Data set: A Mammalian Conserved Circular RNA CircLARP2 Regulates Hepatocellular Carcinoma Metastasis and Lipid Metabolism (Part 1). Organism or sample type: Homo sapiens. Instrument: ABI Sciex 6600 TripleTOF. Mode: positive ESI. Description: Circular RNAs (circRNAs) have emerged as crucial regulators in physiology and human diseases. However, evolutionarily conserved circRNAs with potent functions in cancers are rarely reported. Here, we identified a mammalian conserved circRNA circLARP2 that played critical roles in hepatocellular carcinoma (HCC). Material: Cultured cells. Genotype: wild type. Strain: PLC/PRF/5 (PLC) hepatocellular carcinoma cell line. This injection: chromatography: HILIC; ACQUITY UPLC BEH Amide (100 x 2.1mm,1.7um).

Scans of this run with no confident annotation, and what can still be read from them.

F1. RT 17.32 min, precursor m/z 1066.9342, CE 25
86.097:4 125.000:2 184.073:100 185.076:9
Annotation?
Tentative composition C64H126N2O7P+. The selected precursor is its M+1 isotope peak. (p = 0.72)

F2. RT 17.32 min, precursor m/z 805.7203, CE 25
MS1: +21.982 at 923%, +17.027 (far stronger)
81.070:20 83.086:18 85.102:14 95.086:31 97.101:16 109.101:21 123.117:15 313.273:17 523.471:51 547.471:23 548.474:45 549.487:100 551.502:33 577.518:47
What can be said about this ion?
Low-mass fragments fit 123.117 C9H15+, 109.101 C8H13+, 97.101 C7H13+, 95.086 C7H11+, 85.102 C6H13+, 83.086 C6H11+, 81.070 C6H9+.

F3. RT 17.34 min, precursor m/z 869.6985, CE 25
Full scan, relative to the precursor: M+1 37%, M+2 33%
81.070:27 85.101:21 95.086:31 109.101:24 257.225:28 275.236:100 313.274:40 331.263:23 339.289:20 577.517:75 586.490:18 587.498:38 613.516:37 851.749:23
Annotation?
Tentative composition C53H98KO6+.
Peak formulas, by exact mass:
81.070 C6H9+
85.101 C6H13+
95.086 C7H11+
109.101 C8H13+
275.236 C19H31O+
313.274 C19H37O3+
331.263 C22H35O2+
339.289 C21H39O3+

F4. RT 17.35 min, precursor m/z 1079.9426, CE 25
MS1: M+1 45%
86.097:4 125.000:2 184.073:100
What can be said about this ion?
Tentative composition C65H128N2O7P+. (p = 0.71).
Peak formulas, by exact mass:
86.097 C5H12N+
184.073 C5H15NO4P+

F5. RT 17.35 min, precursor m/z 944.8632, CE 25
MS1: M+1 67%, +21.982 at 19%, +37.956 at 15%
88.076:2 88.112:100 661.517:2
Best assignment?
Tentative composition C60H114NO6+. (p = 0.82)

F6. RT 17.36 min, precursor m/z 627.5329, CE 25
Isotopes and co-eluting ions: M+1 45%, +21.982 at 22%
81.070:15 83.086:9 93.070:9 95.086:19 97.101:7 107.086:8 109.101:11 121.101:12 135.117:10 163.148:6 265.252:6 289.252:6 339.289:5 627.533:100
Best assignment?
Tentative composition C41H71O4+. Likely class: Glycerolipids. (p = 0.87).
Peak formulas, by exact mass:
81.070 C6H9+
83.086 C6H11+
93.070 C7H9+
95.086 C7H11+
97.101 C7H13+
107.086 C8H11+
109.101 C8H13+
121.101 C9H13+
135.117 C10H15+
163.148 C12H19+
265.252 C18H33O+
289.252 C20H33O+
339.289 C21H39O3+
627.533 C41H71O4+ (precursor)

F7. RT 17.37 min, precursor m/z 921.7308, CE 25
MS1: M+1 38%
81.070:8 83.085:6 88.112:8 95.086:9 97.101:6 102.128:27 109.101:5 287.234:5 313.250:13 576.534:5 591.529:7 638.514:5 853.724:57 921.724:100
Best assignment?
Low-mass fragments fit 109.101 C8H13+, 102.128 C6H16N+, 97.101 C7H13+, 95.086 C7H11+, 88.112 C5H14N+, 83.085 C6H11+, 81.070 C6H9+.

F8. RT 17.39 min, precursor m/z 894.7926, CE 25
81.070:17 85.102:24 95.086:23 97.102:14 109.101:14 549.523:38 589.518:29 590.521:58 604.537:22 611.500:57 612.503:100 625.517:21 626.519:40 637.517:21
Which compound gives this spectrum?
Low-mass fragments fit 109.101 C8H13+, 97.102 C7H13+, 95.086 C7H11+, 85.102 C6H13+, 81.070 C6H9+. The spectrum may be mixed.

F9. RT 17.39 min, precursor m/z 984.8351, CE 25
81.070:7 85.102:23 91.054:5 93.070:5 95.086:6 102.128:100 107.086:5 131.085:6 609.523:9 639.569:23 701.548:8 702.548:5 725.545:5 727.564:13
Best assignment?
Tentative composition C60H115KNO6+. This ion alone may not settle the call. (p = 0.67) The spectrum may be mixed.
Peak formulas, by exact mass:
81.070 C6H9+
85.102 C6H13+
91.054 C7H7+
93.070 C7H9+
95.086 C7H11+
102.128 C6H16N+
107.086 C8H11+
131.085 C10H11+
609.523 C36H74KO4+
701.548 C42H78KO5+
727.564 C44H80KO5+

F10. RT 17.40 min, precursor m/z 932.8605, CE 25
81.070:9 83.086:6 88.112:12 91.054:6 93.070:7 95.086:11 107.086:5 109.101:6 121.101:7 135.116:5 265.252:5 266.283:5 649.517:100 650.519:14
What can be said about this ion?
Tentative composition C59H114NO6+. The spectrum may be mixed.

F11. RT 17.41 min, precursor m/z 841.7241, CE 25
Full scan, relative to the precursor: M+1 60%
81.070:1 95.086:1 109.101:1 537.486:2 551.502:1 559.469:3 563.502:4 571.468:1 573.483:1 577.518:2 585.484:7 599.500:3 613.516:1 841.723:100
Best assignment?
C52H98NaO6+; most likely C52H98O6 as [M+Na]+. No structure assigned. Likely class: Glycerolipids. (p = 0.89).
Peak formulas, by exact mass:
81.070 C6H9+
95.086 C7H11+
109.101 C8H13+
537.486 C32H66NaO4+
559.469 C34H64NaO4+
563.502 C34H68NaO4+
571.468 C35H64NaO4+
585.484 C36H66NaO4+
599.500 C37H68NaO4+
613.516 C38H70NaO4+
841.723 C52H98NaO6+ (precursor)

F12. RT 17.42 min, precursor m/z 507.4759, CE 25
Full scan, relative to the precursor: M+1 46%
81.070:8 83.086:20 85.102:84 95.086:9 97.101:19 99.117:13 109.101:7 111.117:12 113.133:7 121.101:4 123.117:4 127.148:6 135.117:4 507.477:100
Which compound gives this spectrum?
Tentative composition C33H63O3+. (p = 0.89).
Peak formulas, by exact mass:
81.070 C6H9+
83.086 C6H11+
85.102 C6H13+
95.086 C7H11+
97.101 C7H13+
99.117 C7H15+
109.101 C8H13+
111.117 C8H15+
113.133 C8H17+
121.101 C9H13+
123.117 C9H15+
127.148 C9H19+
135.117 C10H15+
507.477 C33H63O3+ (precursor)

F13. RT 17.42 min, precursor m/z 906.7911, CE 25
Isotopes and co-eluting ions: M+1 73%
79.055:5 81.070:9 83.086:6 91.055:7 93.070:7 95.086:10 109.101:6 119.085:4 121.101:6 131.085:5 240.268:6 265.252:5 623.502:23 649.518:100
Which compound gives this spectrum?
Tentative composition C59H104NO5+. This ion alone may not settle the call. (p = 0.85).
Peak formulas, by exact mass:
79.055 C6H7+
81.070 C6H9+
83.086 C6H11+
91.055 C7H7+
93.070 C7H9+
95.086 C7H11+
109.101 C8H13+
119.085 C9H11+
121.101 C9H13+
131.085 C10H11+
240.268 C16H34N+
623.502 C41H67O4+
649.518 C43H69O4+

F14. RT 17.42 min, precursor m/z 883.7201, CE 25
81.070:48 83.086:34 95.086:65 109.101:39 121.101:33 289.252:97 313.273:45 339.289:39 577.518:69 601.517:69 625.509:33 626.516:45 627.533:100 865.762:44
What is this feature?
Low-mass fragments fit 121.101 C9H13+, 109.101 C8H13+, 95.086 C7H11+, 83.086 C6H11+, 81.070 C6H9+. The spectrum may be mixed.

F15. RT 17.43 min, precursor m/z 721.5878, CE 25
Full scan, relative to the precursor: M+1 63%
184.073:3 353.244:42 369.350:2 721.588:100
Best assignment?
Tentatively the lipid CE 22:5 (C49H78O2, [M+Na]+). (p = 0.66).
Peak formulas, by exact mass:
353.244 C22H34NaO2+
721.588 C49H78NaO2+ (precursor)

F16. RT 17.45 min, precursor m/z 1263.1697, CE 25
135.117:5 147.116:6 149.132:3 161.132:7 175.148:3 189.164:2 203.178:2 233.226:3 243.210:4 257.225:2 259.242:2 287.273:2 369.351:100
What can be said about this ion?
Likely the lipid CE 16:1 (C43H74O2, [2M+NH4]+). This ion alone may not settle the call. (p = 0.87).
Peak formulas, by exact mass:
135.117 C10H15+
147.116 C11H15+
161.132 C12H17+
369.351 C27H45+

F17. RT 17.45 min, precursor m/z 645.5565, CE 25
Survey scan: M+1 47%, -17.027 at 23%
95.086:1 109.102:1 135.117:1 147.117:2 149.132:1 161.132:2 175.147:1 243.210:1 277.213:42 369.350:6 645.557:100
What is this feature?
Tentatively the lipid CE 16:1 (C43H74O2, [M+Na]+). (p = 0.62).
Peak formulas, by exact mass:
161.132 C12H17+
277.213 C16H30NaO2+
645.557 C43H74NaO2+ (precursor)

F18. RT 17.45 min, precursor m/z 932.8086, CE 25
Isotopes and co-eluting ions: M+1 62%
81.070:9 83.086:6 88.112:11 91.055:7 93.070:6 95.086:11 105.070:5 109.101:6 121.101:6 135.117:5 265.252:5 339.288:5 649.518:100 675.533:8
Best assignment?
Low-mass fragments fit 121.101 C9H13+, 109.101 C8H13+, 95.086 C7H11+, 93.070 C7H9+, 91.055 C7H7+, 88.112 C5H14N+, 83.086 C6H11+, 81.070 C6H9+.

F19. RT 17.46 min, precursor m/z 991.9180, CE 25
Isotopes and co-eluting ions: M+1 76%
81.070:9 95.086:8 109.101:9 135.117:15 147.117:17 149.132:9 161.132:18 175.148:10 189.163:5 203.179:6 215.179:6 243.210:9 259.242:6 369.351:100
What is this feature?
Low-mass fragments fit 161.132 C12H17+, 149.132 C11H17+, 147.117 C11H15+, 135.117 C10H15+, 109.101 C8H13+, 95.086 C7H11+, 81.070 C6H9+.

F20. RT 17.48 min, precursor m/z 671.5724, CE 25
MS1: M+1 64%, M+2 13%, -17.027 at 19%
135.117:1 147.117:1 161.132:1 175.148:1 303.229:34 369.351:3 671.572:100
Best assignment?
Tentatively the lipid CE 18:2 (C45H76O2, [M+Na]+).

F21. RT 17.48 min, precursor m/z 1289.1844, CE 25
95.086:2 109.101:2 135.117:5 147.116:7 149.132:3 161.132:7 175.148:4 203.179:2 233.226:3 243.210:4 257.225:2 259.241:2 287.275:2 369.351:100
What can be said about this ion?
Low-mass fragments fit 161.132 C12H17+, 147.116 C11H15+.

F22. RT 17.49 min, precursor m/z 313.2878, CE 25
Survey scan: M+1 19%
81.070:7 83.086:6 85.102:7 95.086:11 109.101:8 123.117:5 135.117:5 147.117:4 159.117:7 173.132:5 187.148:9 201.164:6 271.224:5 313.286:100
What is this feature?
Low-mass fragments fit 159.117 C12H15+, 147.117 C11H15+, 135.117 C10H15+, 123.117 C9H15+, 109.101 C8H13+, 95.086 C7H11+, 85.102 C6H13+, 83.086 C6H11+, 81.070 C6H9+.

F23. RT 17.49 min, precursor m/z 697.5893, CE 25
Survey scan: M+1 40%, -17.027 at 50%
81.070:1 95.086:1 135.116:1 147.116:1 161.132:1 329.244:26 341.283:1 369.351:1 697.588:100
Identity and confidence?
C47H78NaO2+; most likely C47H78O2 as [M+Na]+. No structure assigned. Likely class: Steroids and steroid derivatives. (p = 0.95).
Peak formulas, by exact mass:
329.244 C20H34NaO2+
697.588 C47H78NaO2+ (precursor)

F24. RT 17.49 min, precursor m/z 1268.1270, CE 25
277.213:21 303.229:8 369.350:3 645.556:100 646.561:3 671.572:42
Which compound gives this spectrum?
Tentative composition C86H148NaO4+. This scan alone may not settle the call. Much of the strong signal is not assigned to this ion.

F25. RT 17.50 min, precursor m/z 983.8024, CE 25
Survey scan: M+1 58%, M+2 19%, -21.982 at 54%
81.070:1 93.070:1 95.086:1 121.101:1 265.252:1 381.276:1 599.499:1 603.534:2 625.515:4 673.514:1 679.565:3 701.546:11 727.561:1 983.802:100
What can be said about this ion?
Tentative composition C63H108NaO6+.
Peak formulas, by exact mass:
81.070 C6H9+
93.070 C7H9+
95.086 C7H11+
121.101 C9H13+
381.276 C24H38NaO2+
701.546 C45H74NaO4+
983.802 C63H108NaO6+ (precursor)

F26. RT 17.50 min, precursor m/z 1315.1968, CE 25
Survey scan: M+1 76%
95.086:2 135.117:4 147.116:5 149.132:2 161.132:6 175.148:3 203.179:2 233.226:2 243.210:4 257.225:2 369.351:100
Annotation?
Composition C90H156NO4+; not identified further. This ion alone may not settle the call.

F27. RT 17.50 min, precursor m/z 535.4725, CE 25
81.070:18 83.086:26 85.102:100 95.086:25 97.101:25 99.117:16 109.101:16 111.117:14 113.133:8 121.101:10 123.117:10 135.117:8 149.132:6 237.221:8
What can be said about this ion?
Low-mass fragments fit 149.132 C11H17+, 135.117 C10H15+, 123.117 C9H15+, 121.101 C9H13+, 113.133 C8H17+, 111.117 C8H15+, 109.101 C8H13+, 99.117 C7H15+, 97.101 C7H13+, 95.086 C7H11+, 85.102 C6H13+, 83.086 C6H11+, 81.070 C6H9+. Tentative formulas, best first: C34H63O4+ (score 0.34, explains 87%); C35H59N4+ (score 0.08, explains 94%). The spectrum may be mixed.

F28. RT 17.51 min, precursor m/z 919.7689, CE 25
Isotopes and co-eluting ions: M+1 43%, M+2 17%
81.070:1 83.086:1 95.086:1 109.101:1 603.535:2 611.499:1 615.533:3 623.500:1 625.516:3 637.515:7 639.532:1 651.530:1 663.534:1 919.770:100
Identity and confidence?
Tentative composition C58H104NaO6+.
Peak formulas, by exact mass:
81.070 C6H9+
83.086 C6H11+
95.086 C7H11+
109.101 C8H13+
603.535 C39H71O4+
615.533 C38H72NaO4+
623.500 C39H68NaO4+
625.516 C39H70NaO4+
637.515 C40H70NaO4+
639.532 C40H72NaO4+
663.534 C42H72NaO4+
919.770 C58H104NaO6+ (precursor)

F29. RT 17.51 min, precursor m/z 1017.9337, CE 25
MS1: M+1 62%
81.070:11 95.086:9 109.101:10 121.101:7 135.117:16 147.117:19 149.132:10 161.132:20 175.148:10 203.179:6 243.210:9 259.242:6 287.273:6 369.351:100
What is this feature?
Low-mass fragments fit 161.132 C12H17+, 149.132 C11H17+, 147.117 C11H15+, 135.117 C10H15+, 121.101 C9H13+, 109.101 C8H13+, 95.086 C7H11+, 81.070 C6H9+.
